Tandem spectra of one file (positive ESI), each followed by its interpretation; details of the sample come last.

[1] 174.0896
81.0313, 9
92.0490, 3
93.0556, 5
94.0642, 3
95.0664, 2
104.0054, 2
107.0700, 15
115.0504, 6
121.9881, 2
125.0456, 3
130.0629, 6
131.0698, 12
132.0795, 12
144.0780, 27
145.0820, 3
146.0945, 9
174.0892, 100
Precursor loses CO to 146.0945, CH2O to 144.0780, C2H2O to 132.0795. By mass alone: 132.0795 C9H10N+, 94.0642 C6H8N+, 92.0490 C6H6N+. It comes off at 0.6 min.

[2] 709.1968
137.0216, 4 C7H5O3+
157.1316, 3
163.0372, 54 C9H7O3+
191.0328, 3
217.0698, 7 C9H13O6+
233.0443, 11
255.0631, 30 C15H11O4+
283.0576, 100 C16H11O5+
284.0629, 20
285.0674, 8
295.0556, 6 C17H11O5+
297.0726, 8 C17H13O5+
299.0556, 6 C9H15O11+
301.0720, 22 C9H17O11+
302.0712, 5
323.0494, 5 C18H11O6+
325.0687, 51 C18H13O6+
326.0757, 12
341.0637, 5 C18H13O7+
343.0807, 14
344.0844, 7
475.1321, 4
517.1336, 19 C18H29O17+
518.1330, 7
622.0176, 4
Likely formula C32H36O18 ([M+H]+, ion C32H37O18+). It comes off at 2.3 min.

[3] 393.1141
102.0531, 11
110.0689, 5
111.0413, 8 C4H8NaO2+
116.0680, 5
120.0777, 22
121.0824, 5
136.0729, 16
137.0588, 8 C8H9O2+
177.0993, 5
183.1090, 10
200.0633, 5
201.1172, 9
204.1067, 5
249.1207, 6
266.0400, 5
322.0761, 5
322.1340, 5
347.1040, 7 C16H20NaO7+ loss of CH2O2
375.1039, 24 C17H20NaO8+ loss of H2O
393.1131, 100 C17H22NaO9+ precursor
Likely formula C17H22O9 ([M+Na]+, ion C17H22NaO9+). Class: Organooxygen compounds. Another ion of the same compound would help confirm this. It comes off at 2.6 min.

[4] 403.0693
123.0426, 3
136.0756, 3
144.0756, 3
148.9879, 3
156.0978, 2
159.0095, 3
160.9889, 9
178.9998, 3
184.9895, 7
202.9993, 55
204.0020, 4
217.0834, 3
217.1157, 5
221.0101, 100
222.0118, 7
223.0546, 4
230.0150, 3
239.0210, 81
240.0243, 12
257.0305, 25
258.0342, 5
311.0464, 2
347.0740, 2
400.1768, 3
Formula candidates: C17H15N4O6S+ 0.17. It comes off at 1.4 min.

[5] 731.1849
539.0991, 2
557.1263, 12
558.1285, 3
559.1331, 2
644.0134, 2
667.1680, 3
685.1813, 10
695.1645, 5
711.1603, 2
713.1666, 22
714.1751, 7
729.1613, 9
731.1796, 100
Formula candidates: C43H32NaO10+ 0.19. Precursor loses H2O to 713.1666, CH2O2 + H2O to 667.1680. It comes off at 2.3 min.

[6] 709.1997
111.0401, 4
137.0221, 5 C7H5O3+
139.0378, 6 C7H7O3+
163.0363, 28 C9H7O3+
215.0339, 8
217.0685, 4 C9H13O6+
233.0441, 4
255.0614, 23 C15H11O4+
256.0685, 5
283.0584, 100 C16H11O5+
284.0632, 12
285.0683, 4
295.0621, 9 C10H15O10+
297.0744, 10 C17H13O5+
299.0554, 9 C9H15O11+
301.0670, 16 C16H13O6+
325.0252, 5
325.0681, 50 C18H13O6+
326.0726, 11
343.0815, 27 C11H19O12+
344.0829, 5
499.1223, 7
517.1362, 17 C18H29O17+
518.1379, 4
705.9782, 4
Likely formula C32H36O18 ([M+H]+, ion C32H37O18+). It comes off at 2.3 min.

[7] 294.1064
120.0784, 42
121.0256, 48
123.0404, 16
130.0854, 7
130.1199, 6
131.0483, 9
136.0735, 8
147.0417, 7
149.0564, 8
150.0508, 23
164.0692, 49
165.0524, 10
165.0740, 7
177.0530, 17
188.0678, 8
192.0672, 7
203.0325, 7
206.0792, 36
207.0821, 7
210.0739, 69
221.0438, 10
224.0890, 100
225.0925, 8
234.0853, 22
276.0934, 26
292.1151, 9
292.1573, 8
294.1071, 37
Formula candidates: C13H16N3O5+ 0.50. If right, neutral C13H15N3O5, [M+H]+. If C13H16N3O5+: peaks explained: 276.0934 C13H14N3O4+, 234.0853 C11H12N3O3+, 224.0890 C11H14NO4+, 221.0438 C11H9O5+, 210.0739 C10H12NO4+, 206.0792 C11H12NO3+, 203.0325 C11H7O4+, 188.0678 C11H10NO2+, 177.0530 C10H9O3+, 165.0524 C9H9O3+, 164.0692 C9H10NO2+, 147.0417 C9H7O2+, 136.0735 C8H10NO+, 131.0483 C9H7O+, 130.0854 C6H12NO2+, 120.0784 C8H10N+. Precursor loses H2O to 276.0934, C2H4O2 to 234.0853. It comes off at 0.5 min.

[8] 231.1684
69.0683, 7 C5H9+
70.0641, 11 C4H8N+
72.0788, 73 C4H10N+
73.0810, 5
84.0779, 6
86.0945, 100 C5H12N+
87.0984, 8
110.0676, 6
116.0677, 19
130.0638, 5
132.1002, 8 C6H14NO2+ loss of C5H9NO
146.0965, 12
173.0958, 5
187.0852, 6
213.0547, 6
215.0912, 23
229.0847, 11
Tentatively H-Ile-Val-OH, CCC(C)C(N)C(=O)NC(C(=O)O)C(C)C or a related isomer (C11H22N2O3, [M+H]+). Class: Carboxylic acids and derivatives. A better scan would help confirm this. It comes off at 0.8 min.
Possible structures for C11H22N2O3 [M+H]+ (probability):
  10% H-Ile-Val-OH, CCC(C)C(N)C(=O)NC(C(=O)O)C(C)C
  8% Leucylvaline, CC(C)CC(N)C(=O)NC(C(=O)O)C(C)C
  82% not listed

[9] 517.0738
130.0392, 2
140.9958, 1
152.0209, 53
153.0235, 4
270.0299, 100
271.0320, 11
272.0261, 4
Best ion formula, uncertain: C16H20F2N6NaO6S2+. Class: Nucleoside and nucleotide analogues. It comes off at 0.6 min.

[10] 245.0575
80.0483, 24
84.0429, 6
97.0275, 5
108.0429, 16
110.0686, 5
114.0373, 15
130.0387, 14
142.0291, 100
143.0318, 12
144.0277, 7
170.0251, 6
Likely formula C9H12N2O4S ([M+H]+, ion C9H13N2O4S+). It comes off at 0.8 min.

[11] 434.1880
86.0918, 9
110.0675, 7
112.0371, 8
120.0776, 8
127.0866, 13 C6H11N2O+
159.0559, 7
163.0378, 10 C9H7O3+
166.0838, 8 C9H12NO2+
169.0947, 59 C8H13N2O2+
170.0919, 7
183.1116, 8 C9H15N2O2+
201.0680, 30
203.0834, 7
211.1061, 17 C10H15N2O3+
235.0565, 7
257.1940, 12 C12H25N4O2+
272.1398, 8 C12H22N3O2S+
291.0928, 8
304.1133, 9
306.1286, 8 C12H24N3O2S2+
323.1546, 22 C12H27N4O2S2+
374.1631, 9 C15H28N5O2S2+ loss of C2H4O2
375.1468, 10 C15H27N4O3S2+ loss of C2H5NO
392.1752, 13 C15H30N5O3S2+ loss of C2H2O
416.1734, 14 C17H30N5O3S2+ loss of H2O
417.1644, 9
432.1739, 8
434.1865, 100 C17H32N5O4S2+ precursor
Likely formula C17H31N5O4S2 ([M+H]+, ion C17H32N5O4S2+). A better scan would help confirm this. It comes off at 0.4 min.

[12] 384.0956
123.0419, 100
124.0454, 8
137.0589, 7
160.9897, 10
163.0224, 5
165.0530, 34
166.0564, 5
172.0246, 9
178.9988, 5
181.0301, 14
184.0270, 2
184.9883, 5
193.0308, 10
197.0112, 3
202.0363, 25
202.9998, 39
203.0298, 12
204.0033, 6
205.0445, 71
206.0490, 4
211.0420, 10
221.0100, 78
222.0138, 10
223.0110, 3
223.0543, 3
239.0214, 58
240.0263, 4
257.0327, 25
No confident match or formula. It comes off at 1.3 min.

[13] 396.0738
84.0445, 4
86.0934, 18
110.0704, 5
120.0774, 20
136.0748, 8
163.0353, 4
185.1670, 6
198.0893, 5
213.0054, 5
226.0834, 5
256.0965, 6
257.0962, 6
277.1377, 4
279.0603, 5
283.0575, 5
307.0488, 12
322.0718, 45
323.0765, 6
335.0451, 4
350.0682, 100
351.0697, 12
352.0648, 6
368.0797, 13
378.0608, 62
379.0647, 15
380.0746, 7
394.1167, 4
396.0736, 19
Formula candidates: C18H16FKN3O4+ 0.09. Precursor loses H2O to 378.0608, CH2O2 to 350.0682, C2H2O3 to 322.0718. It comes off at 2.5 min.

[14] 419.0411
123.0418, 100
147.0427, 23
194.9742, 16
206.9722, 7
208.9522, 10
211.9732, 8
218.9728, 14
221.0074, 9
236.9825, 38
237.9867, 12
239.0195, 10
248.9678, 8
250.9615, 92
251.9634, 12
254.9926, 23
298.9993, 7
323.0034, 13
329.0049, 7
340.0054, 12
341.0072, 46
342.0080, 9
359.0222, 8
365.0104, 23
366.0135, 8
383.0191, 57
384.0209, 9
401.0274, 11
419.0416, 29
Precursor loses H2O to 401.0274, 2 H2O to 383.0191. It comes off at 1.4 min.

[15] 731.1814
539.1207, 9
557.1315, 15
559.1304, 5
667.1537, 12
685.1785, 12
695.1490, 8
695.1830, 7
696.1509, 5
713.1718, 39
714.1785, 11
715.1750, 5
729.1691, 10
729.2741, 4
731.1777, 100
Best ion formula, uncertain: C32H36NaO18+. Another ion of the same compound would help confirm this. It comes off at 2.2 min.

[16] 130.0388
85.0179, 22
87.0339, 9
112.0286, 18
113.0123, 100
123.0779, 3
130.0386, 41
Formula candidates: C7H4N3+ 0.16. Precursor loses NH3 to 113.0123, H2O to 112.0286, CH3NO to 85.0179. It comes off at 0.5 min.

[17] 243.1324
84.0436, 5 C4H6NO+
98.0953, 7 C6H12N+
108.0431, 9 C6H6NO+
122.0590, 6 C7H8NO+
123.0416, 17 C7H7O2+
124.0452, 6
130.0392, 100
215.0554, 4
224.0904, 4
Best ion formula, uncertain: C11H19N2O4+. A better scan would help confirm this. It comes off at 0.6 min.

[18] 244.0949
84.9566, 5
86.0942, 6
108.0426, 67 C6H6NO+
109.0466, 11
113.0093, 6
114.0628, 10
122.0580, 21 C7H8NO+
123.0418, 65 C7H7O2+
124.0444, 6
130.0385, 84
134.0580, 12 C8H8NO+
194.0373, 5
200.1053, 5 C13H14NO+ loss of CO2
228.1040, 7
244.0947, 100 C14H14NO3+ precursor
Likely formula C14H13NO3 ([M+H]+, ion C14H14NO3+). A better scan would help confirm this. It comes off at 0.7 min.

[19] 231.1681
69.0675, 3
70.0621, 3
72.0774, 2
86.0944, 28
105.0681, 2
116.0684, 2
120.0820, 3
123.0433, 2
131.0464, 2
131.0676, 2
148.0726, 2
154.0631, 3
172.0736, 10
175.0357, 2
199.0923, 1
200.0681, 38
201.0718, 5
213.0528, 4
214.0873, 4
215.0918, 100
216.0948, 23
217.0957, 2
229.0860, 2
Composition C11H23N2O3+; not identified further. A better scan would help confirm this. Some main peaks are unassigned, so the spectrum may be mixed. It comes off at 0.6 min.

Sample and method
Sample origin: Homo sapiens
Instrument: maXis
Preparation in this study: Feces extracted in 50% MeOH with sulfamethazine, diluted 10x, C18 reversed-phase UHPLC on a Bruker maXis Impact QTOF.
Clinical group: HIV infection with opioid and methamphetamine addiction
Extract: 50% methanol
Method: C18 RP-UHPLC, Bruker maXis Impact
Treatment: no buffer
Material: feces
Study: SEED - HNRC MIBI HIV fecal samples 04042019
